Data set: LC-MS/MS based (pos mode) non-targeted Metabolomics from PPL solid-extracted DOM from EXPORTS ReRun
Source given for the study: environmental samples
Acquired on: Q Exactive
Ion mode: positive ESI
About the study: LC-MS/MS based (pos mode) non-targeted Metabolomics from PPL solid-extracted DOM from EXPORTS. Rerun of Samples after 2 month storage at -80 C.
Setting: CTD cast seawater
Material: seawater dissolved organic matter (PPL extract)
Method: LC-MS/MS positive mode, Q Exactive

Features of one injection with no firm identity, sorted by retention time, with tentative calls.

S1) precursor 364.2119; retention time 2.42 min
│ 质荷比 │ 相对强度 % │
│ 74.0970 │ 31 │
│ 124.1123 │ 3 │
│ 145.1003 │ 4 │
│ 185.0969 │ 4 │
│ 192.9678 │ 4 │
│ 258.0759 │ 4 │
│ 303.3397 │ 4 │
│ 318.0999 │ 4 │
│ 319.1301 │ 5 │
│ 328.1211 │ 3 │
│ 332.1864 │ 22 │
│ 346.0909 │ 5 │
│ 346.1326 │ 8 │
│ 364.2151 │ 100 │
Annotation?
Ranked ion formulas (unconfirmed): C20H30NO5+ (35% of fragment height). Neutral losses: CH4O to 332.1864. Fragments with one fitting formula: 124.1123 C8H14N+, 74.0970 C4H12N+.

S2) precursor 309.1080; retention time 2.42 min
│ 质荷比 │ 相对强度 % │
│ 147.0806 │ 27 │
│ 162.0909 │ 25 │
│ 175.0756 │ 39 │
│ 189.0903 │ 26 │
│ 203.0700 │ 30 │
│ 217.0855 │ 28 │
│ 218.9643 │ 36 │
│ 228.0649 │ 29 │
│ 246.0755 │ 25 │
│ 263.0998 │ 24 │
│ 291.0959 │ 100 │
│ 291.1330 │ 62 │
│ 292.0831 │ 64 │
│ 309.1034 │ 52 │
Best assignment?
Ion C14H17N2O6+, likely [M+H]+ of C14H16N2O6; structure open. This scan alone may not settle the call. (p = 0.77).
Peaks:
- 147.0806: C10H11O+ (loss of C4H6N2O5)
- 162.0909: C10H12NO+ (loss of C4H5NO5)
- 175.0756: C11H11O2+ (loss of C3H6N2O4)
- 203.0700: C12H11O3+ (loss of C2H6N2O3)
- 217.0855: C13H13O3+ (loss of CH4N2O3)
- 292.0831: C14H14NO6+ (loss of NH3)

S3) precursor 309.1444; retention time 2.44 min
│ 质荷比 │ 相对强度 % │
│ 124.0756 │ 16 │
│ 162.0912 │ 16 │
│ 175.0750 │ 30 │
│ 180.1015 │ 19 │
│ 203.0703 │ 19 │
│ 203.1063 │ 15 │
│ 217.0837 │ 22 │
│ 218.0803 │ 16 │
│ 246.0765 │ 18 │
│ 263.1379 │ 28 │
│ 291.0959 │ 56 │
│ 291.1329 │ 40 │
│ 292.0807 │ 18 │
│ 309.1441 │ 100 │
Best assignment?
The ion is C15H21N2O5+. This scan alone may not settle the call. (p = 0.92).
Peaks:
- 124.0756: C7H10NO+ (loss of C8H11NO4)
- 162.0912: C10H12NO+ (loss of C5H9NO4)
- 175.0750: C11H11O2+ (loss of C4H10N2O3)
- 180.1015: C10H14NO2+ (loss of C5H7NO3)
- 203.0703: C12H11O3+ (loss of C3H10N2O2)
- 203.1063: C13H15O2+ (loss of C2H6N2O3)
- 246.0765: C13H12NO4+ (loss of C2H9NO)
- 309.1441: precursor

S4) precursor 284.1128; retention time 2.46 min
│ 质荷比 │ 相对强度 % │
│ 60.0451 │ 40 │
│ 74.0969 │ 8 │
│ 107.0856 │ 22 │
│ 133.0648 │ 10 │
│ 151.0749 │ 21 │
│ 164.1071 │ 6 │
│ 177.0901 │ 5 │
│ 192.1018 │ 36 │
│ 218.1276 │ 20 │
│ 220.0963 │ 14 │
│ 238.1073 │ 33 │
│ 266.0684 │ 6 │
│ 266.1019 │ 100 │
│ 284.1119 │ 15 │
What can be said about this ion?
Ion C13H18NO6+, likely [M+H]+ of C13H17NO6; structure open. (p = 0.91).
Peaks:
- 60.0451: C2H6NO+
- 74.0969: C4H12N+
- 107.0856: C8H11+ (loss of C5H7NO6)
- 133.0648: C9H9O+ (loss of C4H9NO5)
- 151.0749: C9H11O2+ (loss of C4H7NO4)
- 164.1071: C10H14NO+ (loss of C3H4O5)
- 192.1018: C11H14NO2+ (loss of C2H4O4)
- 238.1073: C12H16NO4+ (loss of CH2O2)
- 284.1119: precursor

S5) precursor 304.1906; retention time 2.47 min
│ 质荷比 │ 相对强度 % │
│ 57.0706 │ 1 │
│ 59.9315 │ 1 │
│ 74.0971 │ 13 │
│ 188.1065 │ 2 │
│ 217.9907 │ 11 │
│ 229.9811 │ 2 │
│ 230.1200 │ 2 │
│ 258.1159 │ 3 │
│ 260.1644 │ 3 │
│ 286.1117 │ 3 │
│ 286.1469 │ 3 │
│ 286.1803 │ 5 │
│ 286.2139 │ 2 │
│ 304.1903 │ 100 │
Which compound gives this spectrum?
Ion formula probably C18H26NO3+.

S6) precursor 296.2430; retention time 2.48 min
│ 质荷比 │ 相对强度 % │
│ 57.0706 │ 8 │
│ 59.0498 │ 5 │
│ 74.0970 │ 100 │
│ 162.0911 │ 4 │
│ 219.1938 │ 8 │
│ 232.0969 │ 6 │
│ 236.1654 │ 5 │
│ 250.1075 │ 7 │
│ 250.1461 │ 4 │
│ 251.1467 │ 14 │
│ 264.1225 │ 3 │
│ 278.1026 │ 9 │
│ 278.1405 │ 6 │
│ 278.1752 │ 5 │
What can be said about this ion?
Ion formula probably C14H34NO5+. This spectrum alone may not be enough to confirm it. (p = 0.72).
Peaks:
- 57.0706: C4H9+
- 59.0498: C3H7O+

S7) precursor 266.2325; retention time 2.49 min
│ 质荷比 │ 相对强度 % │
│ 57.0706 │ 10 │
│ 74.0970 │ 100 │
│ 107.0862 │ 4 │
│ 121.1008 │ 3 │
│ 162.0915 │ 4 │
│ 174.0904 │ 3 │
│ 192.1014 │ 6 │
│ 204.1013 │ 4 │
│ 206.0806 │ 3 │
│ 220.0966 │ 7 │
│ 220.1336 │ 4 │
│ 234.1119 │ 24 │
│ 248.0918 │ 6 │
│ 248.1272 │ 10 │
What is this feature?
Ion formula probably C13H32NO4+. This spectrum alone may not be enough to confirm it. (p = 0.84).
Peaks:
- 57.0706: C4H9+

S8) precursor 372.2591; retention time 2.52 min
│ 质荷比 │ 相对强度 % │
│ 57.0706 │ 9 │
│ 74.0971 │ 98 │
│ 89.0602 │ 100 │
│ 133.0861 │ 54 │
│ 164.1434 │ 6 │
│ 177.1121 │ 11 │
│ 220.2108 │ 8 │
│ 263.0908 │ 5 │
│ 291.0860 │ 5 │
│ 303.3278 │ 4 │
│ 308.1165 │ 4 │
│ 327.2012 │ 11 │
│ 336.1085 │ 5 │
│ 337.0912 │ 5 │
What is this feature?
The ion is C16H38NO8+. This scan alone may not settle the call. (p = 0.95).
Peaks:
- 57.0706: C4H9+
- 89.0602: C4H9O2+
- 133.0861: C6H13O3+
- 164.1434: C11H18N+
- 177.1121: C8H17O4+ (loss of C8H21NO4)

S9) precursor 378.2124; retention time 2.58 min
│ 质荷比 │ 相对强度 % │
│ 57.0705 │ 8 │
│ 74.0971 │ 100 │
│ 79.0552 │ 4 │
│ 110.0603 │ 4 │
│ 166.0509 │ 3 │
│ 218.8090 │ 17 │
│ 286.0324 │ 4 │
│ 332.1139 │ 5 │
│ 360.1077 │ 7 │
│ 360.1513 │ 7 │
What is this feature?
Ranked ion formulas (unconfirmed): C17H32NO8+ (46% of fragment height). Fragments with one fitting formula: 74.0971 C4H12N+, 57.0705 C4H9+.

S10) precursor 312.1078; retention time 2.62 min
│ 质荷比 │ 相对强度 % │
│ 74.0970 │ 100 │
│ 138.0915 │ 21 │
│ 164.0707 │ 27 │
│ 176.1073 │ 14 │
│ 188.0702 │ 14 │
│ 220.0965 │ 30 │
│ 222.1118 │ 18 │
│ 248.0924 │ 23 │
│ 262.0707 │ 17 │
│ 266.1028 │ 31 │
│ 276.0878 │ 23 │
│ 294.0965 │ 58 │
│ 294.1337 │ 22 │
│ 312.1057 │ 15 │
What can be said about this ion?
Ion C14H18NO7+, likely [M+H]+ of C14H17NO7; structure open. (p = 0.77).
Structure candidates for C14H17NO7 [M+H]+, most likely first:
- O=C(O)CCC(NC(Cc1ccc(O)cc1)C(=O)O)C(=O)O: 0.27
- Dhurrin, N#CC(OC1OC(CO)C(O)C(O)C1O)c1ccc(O)cc1: 0.06
- other: 0.67
Peaks:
- 74.0970: C4H12N+
- 138.0915: C8H12NO+ (loss of C6H6O6)
- 164.0707: C9H10NO2+ (loss of C5H8O5)
- 176.1073: C11H14NO+ (loss of C3H4O6)
- 188.0702: C11H10NO2+ (loss of C3H8O5)
- 220.0965: C12H14NO3+ (loss of C2H4O4)
- 248.0924: C13H14NO4+ (loss of CH2O2 + H2O)
- 266.1028: C13H16NO5+ (loss of CH2O2)
- 276.0878: C14H14NO5+ (loss of 2 H2O)
- 312.1057: precursor

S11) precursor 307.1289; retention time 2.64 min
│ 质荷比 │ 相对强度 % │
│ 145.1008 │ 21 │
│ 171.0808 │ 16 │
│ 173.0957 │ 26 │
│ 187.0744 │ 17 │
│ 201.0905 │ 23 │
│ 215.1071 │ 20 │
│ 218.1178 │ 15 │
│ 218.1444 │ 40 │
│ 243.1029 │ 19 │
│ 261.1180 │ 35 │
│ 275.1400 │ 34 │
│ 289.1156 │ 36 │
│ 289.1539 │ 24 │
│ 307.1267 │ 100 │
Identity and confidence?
Not annotated.

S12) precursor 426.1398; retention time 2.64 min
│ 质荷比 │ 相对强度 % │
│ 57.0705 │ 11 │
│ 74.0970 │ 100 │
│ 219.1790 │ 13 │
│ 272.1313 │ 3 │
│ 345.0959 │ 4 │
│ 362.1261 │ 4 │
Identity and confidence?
Fragments with one fitting formula: 74.0970 C4H12N+, 57.0705 C4H9+.

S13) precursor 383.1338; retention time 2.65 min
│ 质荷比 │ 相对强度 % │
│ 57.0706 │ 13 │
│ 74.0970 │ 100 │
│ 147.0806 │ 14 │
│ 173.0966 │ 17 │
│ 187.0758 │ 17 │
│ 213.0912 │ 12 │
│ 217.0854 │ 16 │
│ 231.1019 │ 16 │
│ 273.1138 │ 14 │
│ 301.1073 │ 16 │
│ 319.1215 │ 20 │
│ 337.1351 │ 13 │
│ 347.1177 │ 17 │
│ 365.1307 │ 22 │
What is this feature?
Ion C18H23O9+, likely [M+H]+ of C18H22O9; structure open. (p = 0.89).
Peaks:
- 57.0706: C4H9+
- 147.0806: C10H11O+
- 173.0966: C12H13O+
- 187.0758: C12H11O2+ (loss of C6H12O7)
- 213.0912: C14H13O2+ (loss of C4H10O7)
- 231.1019: C14H15O3+ (loss of C4H8O6)
- 273.1138: C16H17O4+ (loss of C2H6O5)
- 301.1073: C17H17O5+ (loss of CH6O4)

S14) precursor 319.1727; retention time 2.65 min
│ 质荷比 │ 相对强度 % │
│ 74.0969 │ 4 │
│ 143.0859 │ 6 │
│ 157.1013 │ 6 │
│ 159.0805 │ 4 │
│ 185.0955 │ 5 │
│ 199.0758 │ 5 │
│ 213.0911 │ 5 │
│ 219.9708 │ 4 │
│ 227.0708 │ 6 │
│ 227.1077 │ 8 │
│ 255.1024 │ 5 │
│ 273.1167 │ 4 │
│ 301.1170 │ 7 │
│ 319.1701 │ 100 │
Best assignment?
Likely calcium adduct ion: CaC13H31N2O2S+. (p = 0.51)

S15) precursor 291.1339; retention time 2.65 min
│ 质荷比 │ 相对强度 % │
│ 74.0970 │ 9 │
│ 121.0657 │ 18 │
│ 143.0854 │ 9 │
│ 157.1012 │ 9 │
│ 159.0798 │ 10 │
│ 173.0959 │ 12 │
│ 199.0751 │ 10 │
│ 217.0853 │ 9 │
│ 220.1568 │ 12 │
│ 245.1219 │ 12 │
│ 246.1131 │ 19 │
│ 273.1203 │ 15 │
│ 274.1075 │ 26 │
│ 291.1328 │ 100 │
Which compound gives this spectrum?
Neutral losses: NH3 to 274.1075, CH3NO to 246.1131. Fragments with one fitting formula: 157.1012 C12H13+, 74.0970 C4H12N+.

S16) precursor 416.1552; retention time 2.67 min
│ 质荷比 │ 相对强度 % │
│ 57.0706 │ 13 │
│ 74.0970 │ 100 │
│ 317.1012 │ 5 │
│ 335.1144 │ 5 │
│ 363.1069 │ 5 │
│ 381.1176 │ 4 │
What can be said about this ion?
Ion formula probably C18H26NO10+. This scan alone may not settle the call. (p = 0.87).
Peaks:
- 57.0706: C4H9+
- 335.1144: C17H19O7+ (loss of CH7NO3)

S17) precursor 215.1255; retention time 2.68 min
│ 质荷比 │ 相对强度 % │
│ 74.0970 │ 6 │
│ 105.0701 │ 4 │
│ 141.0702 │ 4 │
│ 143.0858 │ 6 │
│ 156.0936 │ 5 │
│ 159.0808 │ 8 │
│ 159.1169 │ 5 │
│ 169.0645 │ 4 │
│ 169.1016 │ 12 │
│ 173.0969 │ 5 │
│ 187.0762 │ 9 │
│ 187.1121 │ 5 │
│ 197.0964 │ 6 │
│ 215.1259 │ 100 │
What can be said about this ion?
The ion is C9H20NaO4+. This ion alone may not settle the call.

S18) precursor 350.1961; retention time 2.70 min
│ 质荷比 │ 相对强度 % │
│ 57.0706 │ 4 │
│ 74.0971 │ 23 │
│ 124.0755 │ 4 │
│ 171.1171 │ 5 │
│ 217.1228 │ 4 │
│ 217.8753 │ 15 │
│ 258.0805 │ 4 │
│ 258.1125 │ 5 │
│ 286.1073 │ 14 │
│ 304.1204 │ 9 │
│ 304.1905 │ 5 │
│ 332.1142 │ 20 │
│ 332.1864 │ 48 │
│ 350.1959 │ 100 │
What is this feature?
Ion formula probably C19H28NO5+. (p = 0.60).
Peaks:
- 57.0706: C4H9+
- 74.0971: C4H12N+
- 124.0755: C7H10NO+
- 171.1171: C13H15+ (loss of C6H13NO5)
- 217.1228: C14H17O2+ (loss of C5H11NO3)
- 332.1864: C19H26NO4+ (loss of H2O)
- 350.1959: precursor

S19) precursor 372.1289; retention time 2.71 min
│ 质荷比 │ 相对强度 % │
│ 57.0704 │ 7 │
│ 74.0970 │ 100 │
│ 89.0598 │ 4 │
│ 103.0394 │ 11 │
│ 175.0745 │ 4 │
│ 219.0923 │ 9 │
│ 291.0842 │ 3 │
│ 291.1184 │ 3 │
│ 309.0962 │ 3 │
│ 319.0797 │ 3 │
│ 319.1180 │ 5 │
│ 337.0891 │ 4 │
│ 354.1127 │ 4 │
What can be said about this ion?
Ion formula probably C16H22NO9+. (p = 0.51).
Peaks:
- 57.0704: C4H9+
- 74.0970: C4H12N+
- 103.0394: C4H7O3+

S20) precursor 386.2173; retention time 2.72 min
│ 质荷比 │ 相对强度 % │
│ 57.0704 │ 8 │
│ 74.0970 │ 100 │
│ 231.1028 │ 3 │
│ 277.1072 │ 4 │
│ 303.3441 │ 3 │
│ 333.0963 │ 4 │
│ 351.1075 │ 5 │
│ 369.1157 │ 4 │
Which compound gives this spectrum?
Ranked ion formulas (unconfirmed): C19H32NO7+ (39% of fragment height). Fragments with one fitting formula: 74.0970 C4H12N+, 57.0704 C4H9+.

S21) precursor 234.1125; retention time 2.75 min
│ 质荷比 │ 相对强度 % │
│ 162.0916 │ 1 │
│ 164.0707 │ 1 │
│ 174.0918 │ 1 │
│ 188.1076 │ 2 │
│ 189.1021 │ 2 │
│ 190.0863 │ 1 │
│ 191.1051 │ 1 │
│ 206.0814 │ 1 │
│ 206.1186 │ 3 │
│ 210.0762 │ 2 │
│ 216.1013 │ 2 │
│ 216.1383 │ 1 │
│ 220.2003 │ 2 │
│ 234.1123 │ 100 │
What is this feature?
The ion is C13H16NO3+.

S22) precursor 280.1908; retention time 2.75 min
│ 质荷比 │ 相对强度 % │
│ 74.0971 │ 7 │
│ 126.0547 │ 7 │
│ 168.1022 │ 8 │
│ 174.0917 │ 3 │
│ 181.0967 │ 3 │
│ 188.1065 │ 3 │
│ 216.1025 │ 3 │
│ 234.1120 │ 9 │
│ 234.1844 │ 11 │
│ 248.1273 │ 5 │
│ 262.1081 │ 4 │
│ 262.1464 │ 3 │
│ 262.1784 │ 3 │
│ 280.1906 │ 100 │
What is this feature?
Ion formula probably C16H26NO3+.

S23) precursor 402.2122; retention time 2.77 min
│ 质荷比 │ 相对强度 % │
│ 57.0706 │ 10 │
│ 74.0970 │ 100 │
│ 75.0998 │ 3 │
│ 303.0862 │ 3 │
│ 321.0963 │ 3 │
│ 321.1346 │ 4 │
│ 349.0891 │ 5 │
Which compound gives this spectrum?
Ranked ion formulas (unconfirmed): C19H32NO8+ (39% of fragment height). Fragments with one fitting formula: 74.0970 C4H12N+.

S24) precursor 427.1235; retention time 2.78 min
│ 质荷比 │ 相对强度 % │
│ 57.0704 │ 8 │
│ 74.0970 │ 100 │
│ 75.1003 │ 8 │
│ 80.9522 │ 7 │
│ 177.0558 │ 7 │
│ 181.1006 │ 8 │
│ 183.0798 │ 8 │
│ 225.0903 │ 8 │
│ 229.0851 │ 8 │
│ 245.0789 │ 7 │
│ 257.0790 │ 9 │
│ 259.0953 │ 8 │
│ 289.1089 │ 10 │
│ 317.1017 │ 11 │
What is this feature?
Fragments with one fitting formula: 74.0970 C4H12N+, 57.0704 C4H9+.

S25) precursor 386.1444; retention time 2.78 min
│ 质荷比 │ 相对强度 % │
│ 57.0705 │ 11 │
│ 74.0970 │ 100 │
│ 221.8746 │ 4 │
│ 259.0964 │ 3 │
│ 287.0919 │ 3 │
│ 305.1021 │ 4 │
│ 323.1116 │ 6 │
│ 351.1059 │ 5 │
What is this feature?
Ion formula probably C17H24NO9+. This ion alone may not settle the call. (p = 0.85).
Peaks:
- 57.0705: C4H9+
- 305.1021: C16H17O6+ (loss of CH7NO3)

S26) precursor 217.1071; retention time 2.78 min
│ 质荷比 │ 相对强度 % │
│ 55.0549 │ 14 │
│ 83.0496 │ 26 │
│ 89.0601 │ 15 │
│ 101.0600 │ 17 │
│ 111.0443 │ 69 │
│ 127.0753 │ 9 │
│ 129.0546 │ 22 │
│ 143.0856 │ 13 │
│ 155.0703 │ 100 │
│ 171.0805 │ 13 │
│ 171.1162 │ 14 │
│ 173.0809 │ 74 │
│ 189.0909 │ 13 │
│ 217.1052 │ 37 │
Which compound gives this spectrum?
Tentatively Lactone G (AA-DEG), O=C1CCCCC(=O)OCCOCCO1 (C10H16O5, [M+H]+). (p = 0.50).
Structure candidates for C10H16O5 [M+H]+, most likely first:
- Lactone G (AA-DEG), O=C1CCCCC(=O)OCCOCCO1: 0.50
- other: 0.50
Peaks:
- 55.0549: C4H7+ (loss of C6H10O5)
- 83.0496: C5H7O+ (loss of C5H10O4)
- 89.0601: C4H9O2+ (loss of C6H8O3)
- 101.0600: C5H9O2+ (loss of C5H8O3)
- 111.0443: C6H7O2+ (loss of C4H10O3)
- 127.0753: C7H11O2+ (loss of C3H6O3)
- 129.0546: C6H9O3+ (loss of C4H8O2)
- 155.0703: C8H11O3+ (loss of C2H6O2)
- 173.0809: C8H13O4+ (loss of C2H4O)
- 217.1052: precursor

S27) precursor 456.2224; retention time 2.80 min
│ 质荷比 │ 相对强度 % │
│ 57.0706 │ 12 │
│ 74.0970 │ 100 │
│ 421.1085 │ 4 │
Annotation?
Ranked ion formulas (unconfirmed): C22H34NO9+ (43% of fragment height). Fragments with one fitting formula: 74.0970 C4H12N+.

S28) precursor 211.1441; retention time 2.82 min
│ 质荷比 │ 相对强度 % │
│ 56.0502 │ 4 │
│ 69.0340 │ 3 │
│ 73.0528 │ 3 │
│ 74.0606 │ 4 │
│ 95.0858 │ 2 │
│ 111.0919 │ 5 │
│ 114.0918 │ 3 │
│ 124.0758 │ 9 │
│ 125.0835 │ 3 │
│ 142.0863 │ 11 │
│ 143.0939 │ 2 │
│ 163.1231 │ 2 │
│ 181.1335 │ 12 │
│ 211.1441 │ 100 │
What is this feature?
Ion formula probably C11H19N2O2+. (p = 0.82).
Peaks:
- 56.0502: C3H6N+ (loss of C8H13NO2)
- 69.0340: C4H5O+ (loss of C7H14N2O)
- 74.0606: C3H8NO+ (loss of C8H11NO)
- 95.0858: C7H11+ (loss of C4H8N2O2)
- 111.0919: C6H11N2+ (loss of C5H8O2)
- 114.0918: C6H12NO+ (loss of C5H7NO)
- 124.0758: C7H10NO+ (loss of C4H9NO)
- 142.0863: C7H12NO2+ (loss of C4H7N)
- 163.1231: C10H15N2+ (loss of CH4O2)
- 181.1335: C10H17N2O+ (loss of CH2O)
- 211.1441: precursor

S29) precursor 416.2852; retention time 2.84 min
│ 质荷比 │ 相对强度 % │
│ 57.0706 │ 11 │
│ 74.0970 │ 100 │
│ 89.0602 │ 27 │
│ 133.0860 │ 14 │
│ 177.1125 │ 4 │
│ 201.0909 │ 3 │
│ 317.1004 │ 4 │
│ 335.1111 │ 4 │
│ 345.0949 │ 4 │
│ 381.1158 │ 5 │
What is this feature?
Ion formula probably C18H42NO9+. (p = 0.50).
Peaks:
- 57.0706: C4H9+
- 89.0602: C4H9O2+
- 133.0860: C6H13O3+
- 177.1125: C8H17O4+
